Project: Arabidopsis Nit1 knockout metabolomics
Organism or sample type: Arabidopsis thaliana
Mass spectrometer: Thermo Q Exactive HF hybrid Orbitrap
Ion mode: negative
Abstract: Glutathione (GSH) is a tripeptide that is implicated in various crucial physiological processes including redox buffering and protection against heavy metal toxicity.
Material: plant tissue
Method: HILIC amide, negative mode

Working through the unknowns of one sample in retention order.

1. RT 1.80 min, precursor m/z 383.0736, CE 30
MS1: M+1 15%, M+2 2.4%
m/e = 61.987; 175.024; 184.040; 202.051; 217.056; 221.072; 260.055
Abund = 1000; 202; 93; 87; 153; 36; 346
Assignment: Ranked ion formulas (unconfirmed): C15H15N2O10- (score 0.71, explains 94%); C16H19N2O5S2- (score 0.28, explains 100%).

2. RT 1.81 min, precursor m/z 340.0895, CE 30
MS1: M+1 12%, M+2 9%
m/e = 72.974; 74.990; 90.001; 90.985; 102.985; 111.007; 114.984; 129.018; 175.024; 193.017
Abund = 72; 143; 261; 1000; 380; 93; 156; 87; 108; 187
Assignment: Ranked ion formulas (unconfirmed): C12H22NO6S2- (score 0.79, explains 97%). The first would be C12H23NO6S2 as [M-H]-. Fragments with one fitting formula: 111.007 C5H3O3-.

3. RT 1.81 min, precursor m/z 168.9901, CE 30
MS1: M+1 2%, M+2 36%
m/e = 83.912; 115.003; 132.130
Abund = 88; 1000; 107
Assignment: Tentative composition C4H6ClO5-. This ion alone may not settle the call. (p = 0.57)

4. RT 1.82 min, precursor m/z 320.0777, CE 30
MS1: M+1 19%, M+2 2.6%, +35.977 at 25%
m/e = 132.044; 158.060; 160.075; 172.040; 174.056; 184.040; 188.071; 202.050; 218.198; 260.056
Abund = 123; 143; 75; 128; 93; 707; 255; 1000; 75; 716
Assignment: Tentative composition C15H14NO7-. (p = 0.75)

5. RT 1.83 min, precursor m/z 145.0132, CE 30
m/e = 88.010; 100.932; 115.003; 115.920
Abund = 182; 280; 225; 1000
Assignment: Tentative composition C5H5O5-. A better scan would help confirm this. Much of the strong signal is not assigned to this ion. The spectrum may be mixed.

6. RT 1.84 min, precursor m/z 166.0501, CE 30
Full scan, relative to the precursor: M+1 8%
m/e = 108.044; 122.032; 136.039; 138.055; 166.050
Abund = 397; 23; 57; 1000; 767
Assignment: [M-H]- of C8H9NO3; best candidate, uncertain: Pyridoxal, Cc1ncc(CO)c(C=O)c1O. (p = 0.68).
Structure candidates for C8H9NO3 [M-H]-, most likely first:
  Pyridoxal, Cc1ncc(CO)c(C=O)c1O, p=68%
  6-methyl-1,3-dihydrofuro[3,4-c]pyridine-3,7-diol, Cc1ncc2c(c1O)COC2O, p=7%
  3-hydroxy-5-(hydroxymethyl)-4-methylpyridine-2-carbaldehyde, Cc1c(CO)cnc(C=O)c1O, p=4%
  something else, p=21%

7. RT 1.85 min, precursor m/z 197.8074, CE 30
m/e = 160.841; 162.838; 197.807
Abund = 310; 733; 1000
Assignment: Reads as inorganic or metal-containing ion. A better scan would help confirm this. (p = 0.76)

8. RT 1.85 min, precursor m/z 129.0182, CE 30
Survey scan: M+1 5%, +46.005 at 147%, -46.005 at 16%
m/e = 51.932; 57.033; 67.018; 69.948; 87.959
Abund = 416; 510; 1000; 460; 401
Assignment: Ion formula C5H5O4-; adduct and structure open. A better scan would help confirm this. (p = 0.98)

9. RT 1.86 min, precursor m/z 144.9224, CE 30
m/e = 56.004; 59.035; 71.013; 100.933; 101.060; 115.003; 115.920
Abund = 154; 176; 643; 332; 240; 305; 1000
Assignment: Reads as inorganic or metal-containing ion. (p = 0.80) The spectrum may be mixed.

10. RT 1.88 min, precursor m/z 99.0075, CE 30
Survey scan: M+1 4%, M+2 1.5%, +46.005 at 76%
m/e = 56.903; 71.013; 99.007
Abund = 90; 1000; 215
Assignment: Tentative composition C4H3O3-. (p = 0.85)

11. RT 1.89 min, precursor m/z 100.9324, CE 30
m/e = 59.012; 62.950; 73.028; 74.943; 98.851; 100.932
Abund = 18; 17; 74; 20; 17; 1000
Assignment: Not annotated.

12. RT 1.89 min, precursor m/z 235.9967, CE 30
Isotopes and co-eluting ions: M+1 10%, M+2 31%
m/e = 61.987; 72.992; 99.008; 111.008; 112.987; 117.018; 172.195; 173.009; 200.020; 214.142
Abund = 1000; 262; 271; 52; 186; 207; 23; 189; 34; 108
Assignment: Tentative composition C7H7ClNO6-. (p = 0.66)

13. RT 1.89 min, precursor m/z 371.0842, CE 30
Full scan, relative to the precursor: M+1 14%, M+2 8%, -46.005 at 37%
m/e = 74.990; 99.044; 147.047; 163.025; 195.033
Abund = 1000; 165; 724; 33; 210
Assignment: Tentative composition C13H23O8S2-. (p = 0.79)

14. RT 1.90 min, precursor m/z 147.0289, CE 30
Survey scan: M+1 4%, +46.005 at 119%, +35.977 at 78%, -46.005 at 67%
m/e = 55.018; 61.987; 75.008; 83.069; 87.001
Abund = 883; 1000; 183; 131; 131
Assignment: Tentative composition C5H7O5-. Much of the strong signal is not assigned to this ion.

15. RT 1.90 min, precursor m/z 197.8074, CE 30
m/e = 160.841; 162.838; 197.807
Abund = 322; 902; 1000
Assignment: Reads as inorganic or metal-containing ion. A better scan would help confirm this. (p = 0.78)

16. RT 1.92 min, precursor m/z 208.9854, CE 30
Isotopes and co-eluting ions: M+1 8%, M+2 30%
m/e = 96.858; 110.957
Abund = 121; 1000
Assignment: Ion formula C6H6ClO6-; adduct and structure open. A better scan would help confirm this.

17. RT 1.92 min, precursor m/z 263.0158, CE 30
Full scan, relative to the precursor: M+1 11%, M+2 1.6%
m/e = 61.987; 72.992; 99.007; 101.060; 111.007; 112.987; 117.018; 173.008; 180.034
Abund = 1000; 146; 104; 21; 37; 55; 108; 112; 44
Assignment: Tentative composition C7H7N2O9-. (p = 0.70)

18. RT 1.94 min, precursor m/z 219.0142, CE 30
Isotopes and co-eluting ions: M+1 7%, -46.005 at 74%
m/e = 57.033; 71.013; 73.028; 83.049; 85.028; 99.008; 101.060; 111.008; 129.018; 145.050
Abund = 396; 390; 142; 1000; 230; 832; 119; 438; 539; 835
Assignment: Tentative composition C7H7O8-. (p = 0.62)

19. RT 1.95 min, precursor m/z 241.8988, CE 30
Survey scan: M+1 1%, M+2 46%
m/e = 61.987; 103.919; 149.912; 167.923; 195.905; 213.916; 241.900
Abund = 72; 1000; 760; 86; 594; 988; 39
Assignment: Reads as inorganic or metal-containing ion. (p = 0.80)

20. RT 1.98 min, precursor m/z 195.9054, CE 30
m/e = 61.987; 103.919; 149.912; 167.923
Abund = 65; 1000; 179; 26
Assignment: Reads as inorganic or metal-containing ion. (p = 0.80)

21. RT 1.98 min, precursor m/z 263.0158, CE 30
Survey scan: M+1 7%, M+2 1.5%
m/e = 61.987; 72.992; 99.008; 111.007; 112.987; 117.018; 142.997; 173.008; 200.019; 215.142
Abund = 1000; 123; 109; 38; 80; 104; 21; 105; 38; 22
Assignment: Tentative composition C7H7N2O9-. (p = 0.70)

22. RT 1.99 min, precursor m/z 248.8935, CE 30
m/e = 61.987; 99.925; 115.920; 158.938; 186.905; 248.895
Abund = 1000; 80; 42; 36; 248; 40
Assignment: Reads as inorganic or metal-containing ion. (p = 0.80)

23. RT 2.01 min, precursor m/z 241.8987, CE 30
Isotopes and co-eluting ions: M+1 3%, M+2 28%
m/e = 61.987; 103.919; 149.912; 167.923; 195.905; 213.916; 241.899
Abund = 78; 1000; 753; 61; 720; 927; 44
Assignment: Reads as inorganic or metal-containing ion. (p = 0.80)

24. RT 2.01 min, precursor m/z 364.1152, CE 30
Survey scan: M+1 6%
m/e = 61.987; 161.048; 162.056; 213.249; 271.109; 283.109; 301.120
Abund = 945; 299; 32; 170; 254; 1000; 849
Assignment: Ranked ion formulas (unconfirmed): C14H23NO8P- (score 0.32, explains 91%).

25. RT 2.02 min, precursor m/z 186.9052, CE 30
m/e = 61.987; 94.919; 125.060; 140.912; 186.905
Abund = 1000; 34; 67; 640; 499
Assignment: Reads as inorganic or metal-containing ion. (p = 0.80)

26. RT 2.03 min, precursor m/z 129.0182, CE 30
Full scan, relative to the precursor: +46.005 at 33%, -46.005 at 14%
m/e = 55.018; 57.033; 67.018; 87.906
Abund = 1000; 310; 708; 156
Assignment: Ion formula C5H5O4-; adduct and structure open. A better scan would help confirm this. (p = 0.93)

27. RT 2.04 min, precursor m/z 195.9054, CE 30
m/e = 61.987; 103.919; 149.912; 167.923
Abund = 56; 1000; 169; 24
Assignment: Reads as inorganic or metal-containing ion. (p = 0.80)

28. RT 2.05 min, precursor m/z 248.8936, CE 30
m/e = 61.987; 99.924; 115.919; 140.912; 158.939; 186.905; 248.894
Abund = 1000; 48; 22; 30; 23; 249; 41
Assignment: Reads as inorganic or metal-containing ion. (p = 0.80)

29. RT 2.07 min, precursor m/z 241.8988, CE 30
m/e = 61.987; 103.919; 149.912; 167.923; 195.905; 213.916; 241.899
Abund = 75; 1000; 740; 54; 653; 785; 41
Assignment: Reads as inorganic or metal-containing ion. (p = 0.80)

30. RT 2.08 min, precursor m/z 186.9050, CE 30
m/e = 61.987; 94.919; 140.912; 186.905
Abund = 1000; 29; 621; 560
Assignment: Reads as inorganic or metal-containing ion. (p = 0.80)

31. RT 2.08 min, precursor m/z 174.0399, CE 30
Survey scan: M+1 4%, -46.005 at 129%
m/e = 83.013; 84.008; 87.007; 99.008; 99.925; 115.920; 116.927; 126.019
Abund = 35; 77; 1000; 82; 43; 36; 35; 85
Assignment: Tentative composition C6H8NO5-. (p = 0.67)

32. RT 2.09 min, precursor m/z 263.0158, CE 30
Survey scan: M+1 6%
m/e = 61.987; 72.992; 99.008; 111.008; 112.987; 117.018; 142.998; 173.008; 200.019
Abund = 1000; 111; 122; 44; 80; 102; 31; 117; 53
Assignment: Tentative composition C7H7N2O9-. (p = 0.70)

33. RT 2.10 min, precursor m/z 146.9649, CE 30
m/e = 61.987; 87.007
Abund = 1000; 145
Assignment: Reads as inorganic or metal-containing ion. (p = 0.65)

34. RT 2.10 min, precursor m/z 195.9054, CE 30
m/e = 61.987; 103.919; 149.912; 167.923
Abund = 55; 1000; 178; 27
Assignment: Reads as inorganic or metal-containing ion. (p = 0.80)
